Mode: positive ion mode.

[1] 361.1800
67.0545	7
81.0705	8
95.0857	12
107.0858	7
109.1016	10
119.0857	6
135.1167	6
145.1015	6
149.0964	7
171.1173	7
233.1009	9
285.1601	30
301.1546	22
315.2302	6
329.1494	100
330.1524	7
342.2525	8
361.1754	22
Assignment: Fragments with one fitting formula: 171.1173 C13H15+, 149.0964 C10H13O+, 145.1015 C11H13+, 135.1167 C10H15+, 119.0857 C9H11+, 109.1016 C8H13+, 107.0858 C8H11+, 95.0857 C7H11+, 81.0705 C6H9+, 67.0545 C5H7+. Formula: undetermined. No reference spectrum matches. Eluted at 289 s.

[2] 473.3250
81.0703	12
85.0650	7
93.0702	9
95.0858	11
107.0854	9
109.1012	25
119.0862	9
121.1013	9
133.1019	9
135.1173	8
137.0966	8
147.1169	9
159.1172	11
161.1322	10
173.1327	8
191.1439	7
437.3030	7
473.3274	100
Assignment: Best ion formula, uncertain: C29H45O5+. Estimated probability 0.83. Eluted at 290 s.
Annotated peaks: 473.3274 precursor; 191.1439 C13H19O+; 173.1327 C13H17+; 161.1322 C12H17+; 159.1172 C12H15+; 147.1169 C11H15+; 137.0966 C9H13O+; 135.1173 C10H15+; 133.1019 C10H13+; 121.1013 C9H13+; 119.0862 C9H11+; 109.1012 C8H13+; 107.0854 C8H11+; 95.0858 C7H11+; 93.0702 C7H9+; 85.0650 C5H9O+; 81.0703 C6H9+

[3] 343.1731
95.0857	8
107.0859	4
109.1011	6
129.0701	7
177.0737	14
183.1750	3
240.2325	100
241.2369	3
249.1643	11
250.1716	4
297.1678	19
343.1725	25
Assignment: Mass differences fit CH2O2 to 297.1678. Fragments with one fitting formula: 129.0701 C10H9+, 109.1011 C8H13+, 95.0857 C7H11+. Formula: undetermined. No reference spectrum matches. Eluted at 293 s.

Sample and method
Source: Rattus norvegicus
Instrument: Q Exactive
Study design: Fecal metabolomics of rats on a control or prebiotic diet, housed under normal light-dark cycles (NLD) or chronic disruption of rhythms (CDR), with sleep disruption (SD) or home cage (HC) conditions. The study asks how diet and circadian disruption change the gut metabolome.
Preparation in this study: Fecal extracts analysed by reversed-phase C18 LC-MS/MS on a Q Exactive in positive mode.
Treatment: prebiotic diet
Material: feces
Setting: chronic disruption of rhythms
Study: ONR Primary - Rat - fecal
Accession: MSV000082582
